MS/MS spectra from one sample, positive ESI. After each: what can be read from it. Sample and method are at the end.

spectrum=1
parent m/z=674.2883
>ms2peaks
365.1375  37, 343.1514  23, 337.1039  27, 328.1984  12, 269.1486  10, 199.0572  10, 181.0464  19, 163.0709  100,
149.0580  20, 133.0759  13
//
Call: Small ions: 133.0759 C8H9N2+. RT 4.6 min.

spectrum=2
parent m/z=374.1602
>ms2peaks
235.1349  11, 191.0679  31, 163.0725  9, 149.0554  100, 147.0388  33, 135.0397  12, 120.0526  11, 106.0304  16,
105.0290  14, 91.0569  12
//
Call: Best ion formula, uncertain: C20H24NO6+. A better scan would help confirm this. Some main peaks are unassigned, so the spectrum may be mixed. RT 6.0 min.

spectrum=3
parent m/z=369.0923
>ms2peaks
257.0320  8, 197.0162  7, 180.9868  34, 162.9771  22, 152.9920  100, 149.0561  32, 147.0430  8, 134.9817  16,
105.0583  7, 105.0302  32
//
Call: Best ion formula, uncertain: C18H18NaO7+. A better scan would help confirm this. Some main peaks are unassigned, so the spectrum may be mixed. RT 6.0 min.

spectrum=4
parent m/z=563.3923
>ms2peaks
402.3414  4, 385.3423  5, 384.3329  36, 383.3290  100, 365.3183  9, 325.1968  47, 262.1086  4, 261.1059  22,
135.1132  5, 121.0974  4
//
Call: Likely formula C33H54O7 ([M+H]+, ion C33H55O7+). Some main peaks are unassigned, so the spectrum may be mixed. RT 7.7 min.

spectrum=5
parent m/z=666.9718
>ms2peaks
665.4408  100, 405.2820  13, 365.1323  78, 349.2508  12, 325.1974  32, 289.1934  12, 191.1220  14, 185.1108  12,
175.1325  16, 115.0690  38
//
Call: Unknown. RT 8.8 min.

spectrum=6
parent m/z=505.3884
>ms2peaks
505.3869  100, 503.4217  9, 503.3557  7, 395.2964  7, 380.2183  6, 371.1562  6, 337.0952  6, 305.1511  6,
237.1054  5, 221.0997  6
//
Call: Best ion formula, uncertain: C31H53O5+. A better scan would help confirm this. RT 10.4 min.

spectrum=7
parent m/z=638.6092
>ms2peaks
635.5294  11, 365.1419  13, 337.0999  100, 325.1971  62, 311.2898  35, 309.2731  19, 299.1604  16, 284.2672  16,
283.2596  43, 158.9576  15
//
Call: Best ion formula, uncertain: C40H80NO4+. A better scan would help confirm this. RT 12.7 min.

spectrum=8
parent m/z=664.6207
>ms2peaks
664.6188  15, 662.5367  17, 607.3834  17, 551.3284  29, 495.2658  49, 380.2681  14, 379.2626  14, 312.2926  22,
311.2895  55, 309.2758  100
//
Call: Best ion formula, uncertain: C42H82NO4+. A better scan would help confirm this. Some main peaks are unassigned, so the spectrum may be mixed. RT 12.8 min.

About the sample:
Organism: Homo sapiens
Acquired on: maXis
Study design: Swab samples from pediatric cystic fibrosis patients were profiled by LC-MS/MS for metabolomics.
Method: maXis LC-MS/MS
Clinical group: pediatric cystic fibrosis
Project: Pediatric CF samples
MassIVE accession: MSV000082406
